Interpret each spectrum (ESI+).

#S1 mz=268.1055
[103.0624,8];
[110.0357,9] [C4H4N3O+];
[119.0388,15];
[120.0415,8];
[136.0627,100] [C5H6N5+];
[152.0607,14];
[153.0562,5];
[238.1173,7]
Best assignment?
Tentatively Adenosine, Nc1ncnc2c1ncn2C1OC(CO)C(O)C1O (C10H13N5O4, [M+H]+). Likely class: Purine nucleosides. Estimated probability 0.66. tR 0.4 min.
Possible structures for C10H13N5O4 [M+H]+ (probability): Adenosine, Nc1ncnc2c1ncn2C1OC(CO)C(O)C1O, p=0.66 | not listed, p=0.34

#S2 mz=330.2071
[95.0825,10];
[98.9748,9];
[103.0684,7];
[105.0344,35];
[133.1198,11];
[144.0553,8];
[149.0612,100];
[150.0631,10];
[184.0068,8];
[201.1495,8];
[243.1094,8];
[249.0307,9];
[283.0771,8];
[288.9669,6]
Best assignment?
Tentative composition C20H28NO3+. tR 1.9 min.

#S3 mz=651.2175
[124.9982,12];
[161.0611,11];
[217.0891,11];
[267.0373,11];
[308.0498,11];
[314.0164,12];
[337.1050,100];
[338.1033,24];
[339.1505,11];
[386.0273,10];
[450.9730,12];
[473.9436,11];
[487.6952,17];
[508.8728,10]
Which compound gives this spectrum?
Tentative composition C36H36NaO10+. Another ion of the same compound would help confirm this. Estimated probability 0.62. tR 2.6 min.

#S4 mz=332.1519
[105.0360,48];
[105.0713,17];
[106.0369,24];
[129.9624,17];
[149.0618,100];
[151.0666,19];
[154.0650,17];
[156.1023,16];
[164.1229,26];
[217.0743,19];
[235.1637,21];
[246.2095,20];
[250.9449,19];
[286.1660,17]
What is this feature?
Tentative composition C18H22NO5+. A better scan would help confirm this. Much of the strong signal is not assigned to this ion. tR 3.2 min.

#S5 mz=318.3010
[88.0780,13];
[102.0919,12] [C5H12NO+];
[103.0947,5];
[132.1045,4];
[147.0772,5];
[154.0834,4];
[199.1164,4];
[199.1585,4];
[212.2421,7];
[213.1211,5];
[256.2642,100] [C16H34NO+ (C2H6O2 lost)];
[257.2695,15];
[300.2878,6] [C18H38NO2+ (H2O lost)];
[318.3004,39] [C18H40NO3+ precursor]
Annotation?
C18H40NO3+; most likely C18H39NO3 as [M+H]+. No structure assigned. Likely class: Organonitrogen compounds. Estimated probability 0.82. tR 5.0 min.

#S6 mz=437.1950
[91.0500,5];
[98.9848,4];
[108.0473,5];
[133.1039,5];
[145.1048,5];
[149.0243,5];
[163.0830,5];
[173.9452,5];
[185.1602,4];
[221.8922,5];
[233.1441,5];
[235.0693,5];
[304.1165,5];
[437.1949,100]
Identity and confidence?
Tentative composition C24H30NaO6+. Another ion of the same compound would help confirm this. tR 5.6 min.

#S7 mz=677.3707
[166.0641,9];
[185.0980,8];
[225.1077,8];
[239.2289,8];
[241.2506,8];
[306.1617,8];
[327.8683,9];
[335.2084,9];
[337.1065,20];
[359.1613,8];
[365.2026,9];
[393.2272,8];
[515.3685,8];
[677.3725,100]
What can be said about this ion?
Tentative composition C31H58NaO14+. Another ion of the same compound would help confirm this. tR 6.1 min.

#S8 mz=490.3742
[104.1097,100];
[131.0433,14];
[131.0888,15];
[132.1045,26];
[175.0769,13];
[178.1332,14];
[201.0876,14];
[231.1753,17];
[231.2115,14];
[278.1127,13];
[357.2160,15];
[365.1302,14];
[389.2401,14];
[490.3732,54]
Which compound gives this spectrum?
Tentative composition C26H52NO7+. Much of the strong signal is not assigned to this ion. tR 6.2 min.

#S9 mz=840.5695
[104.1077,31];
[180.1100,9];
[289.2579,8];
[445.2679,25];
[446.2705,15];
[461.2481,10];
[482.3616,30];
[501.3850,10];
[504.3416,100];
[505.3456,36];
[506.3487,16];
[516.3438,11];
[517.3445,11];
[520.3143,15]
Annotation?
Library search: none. Formula: undetermined. By mass alone: 104.1077 C5H14NO+. Possible markers: 104.1077 (choline). tR 6.6 min.

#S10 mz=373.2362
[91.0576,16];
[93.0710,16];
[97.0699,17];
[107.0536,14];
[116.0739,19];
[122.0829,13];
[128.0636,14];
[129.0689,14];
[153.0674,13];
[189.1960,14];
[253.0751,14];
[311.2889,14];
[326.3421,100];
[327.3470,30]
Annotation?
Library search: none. Formula: undetermined. By mass alone: 93.0710 C7H9+. tR 6.7 min.

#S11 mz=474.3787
[97.0248,7];
[106.0400,7];
[140.0683,7];
[144.1041,18];
[162.0413,8];
[175.1505,8];
[176.1173,8];
[236.1502,100] [C10H22NO5+];
[237.1537,11];
[247.1273,8];
[248.1346,10];
[347.2702,8];
[456.3745,11];
[474.3804,27] [C26H52NO6+ precursor]
What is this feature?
Tentative composition C26H52NO6+. Estimated probability 0.84. tR 6.7 min.

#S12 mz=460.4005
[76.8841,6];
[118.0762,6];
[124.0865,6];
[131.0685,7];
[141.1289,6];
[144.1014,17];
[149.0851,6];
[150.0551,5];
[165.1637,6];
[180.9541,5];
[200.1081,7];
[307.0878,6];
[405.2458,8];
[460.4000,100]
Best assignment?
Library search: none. Formula: undetermined. By mass alone: 165.1637 C12H21+. tR 7.0 min.

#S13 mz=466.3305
[96.0854,5];
[97.1012,5] [C7H13+];
[124.9404,5];
[145.1070,5];
[155.0123,8];
[162.0211,6];
[221.1281,9];
[232.1345,6] [C14H18NO2+];
[291.0288,6];
[294.3170,100] [C20H40N+];
[295.3182,33];
[312.3268,29] [C20H42NO+];
[313.3302,8];
[392.2910,5] [C20H43NO4P+ (C3H6O2 lost)]
Identity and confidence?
Tentatively the lipid LPE O-18:1 (C23H48NO6P, [M+H]+). Estimated probability 0.58. tR 7.0 min.

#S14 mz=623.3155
[125.1225,18];
[197.0796,18];
[203.0542,37];
[265.0089,28];
[266.2804,21];
[267.0013,18];
[283.0187,100] [C6H13NaO9P+];
[309.1622,18];
[339.2855,22] [C19H40NaO3+];
[341.3041,53] [C21H41O3+];
[357.0820,20];
[430.3727,21];
[443.2460,30];
[621.2289,21]
Identity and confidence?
Tentatively the lipid LPI 18:0 (C27H53O12P, [M+Na]+). A better scan would help confirm this. Estimated probability 0.60. tR 7.2 min.

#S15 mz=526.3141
[98.9853,27] [H4O4P+];
[101.0582,17];
[125.1003,16];
[147.1133,18];
[153.0624,17];
[159.1193,16];
[168.0061,17] [C3H7NO5P+];
[173.0196,22] [C3H10O6P+];
[285.2788,16] [C18H37O2+];
[341.3044,100] [C21H41O3+];
[352.1247,16];
[357.2347,17];
[382.2450,17];
[483.3104,20] [C23H48O8P+ (HNCO lost)]
Identity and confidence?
Tentatively the lipid LPS 18:0 (C24H48NO9P, [M+H]+). Estimated probability 0.58. tR 7.3 min.

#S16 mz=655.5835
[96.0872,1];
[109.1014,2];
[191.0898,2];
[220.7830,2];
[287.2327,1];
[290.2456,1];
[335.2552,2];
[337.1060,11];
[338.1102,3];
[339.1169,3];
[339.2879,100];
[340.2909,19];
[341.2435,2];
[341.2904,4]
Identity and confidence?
Tentative composition C38H80NaO6+. A better scan would help confirm this. Estimated probability 0.88. tR 8.1 min.

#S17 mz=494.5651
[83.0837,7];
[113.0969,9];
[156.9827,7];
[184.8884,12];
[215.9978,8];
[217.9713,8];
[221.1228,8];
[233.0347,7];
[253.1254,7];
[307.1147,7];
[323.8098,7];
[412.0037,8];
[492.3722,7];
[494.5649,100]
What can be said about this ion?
Tentative composition C34H72N+. A better scan would help confirm this. tR 10.2 min.

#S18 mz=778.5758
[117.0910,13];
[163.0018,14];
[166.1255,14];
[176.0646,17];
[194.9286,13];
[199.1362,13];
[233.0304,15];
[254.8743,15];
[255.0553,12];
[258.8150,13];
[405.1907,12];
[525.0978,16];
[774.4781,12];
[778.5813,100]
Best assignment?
Tentative composition C43H81NNaO9+. Another ion of the same compound would help confirm this. tR 10.3 min.

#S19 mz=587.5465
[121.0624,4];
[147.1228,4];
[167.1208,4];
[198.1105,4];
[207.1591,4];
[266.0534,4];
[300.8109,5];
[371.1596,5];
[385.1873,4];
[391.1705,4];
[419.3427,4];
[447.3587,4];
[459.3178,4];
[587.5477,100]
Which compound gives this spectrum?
Tentative composition C36H72N2NaO2+. Another ion of the same compound would help confirm this. tR 10.4 min.

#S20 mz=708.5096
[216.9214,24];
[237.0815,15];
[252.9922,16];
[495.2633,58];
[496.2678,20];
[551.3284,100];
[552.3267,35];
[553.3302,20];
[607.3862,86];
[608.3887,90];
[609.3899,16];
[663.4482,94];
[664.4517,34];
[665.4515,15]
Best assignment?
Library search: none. Formula: undetermined. Precursor loses C2H7N to 663.4482. tR 11.1 min.

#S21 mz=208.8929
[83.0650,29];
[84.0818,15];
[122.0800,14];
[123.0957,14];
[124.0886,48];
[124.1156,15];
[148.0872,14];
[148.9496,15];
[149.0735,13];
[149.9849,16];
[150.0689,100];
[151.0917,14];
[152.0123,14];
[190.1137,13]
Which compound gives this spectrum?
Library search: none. Formula: undetermined. tR 11.5 min.

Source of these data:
Sample origin: Porites
Instrument: maXis
Study design: Coral (Porites) samples were collected to allow 3D visualization of the coral metabolome.
Material: coral tissue
Study: 3D Coral Metabolomics
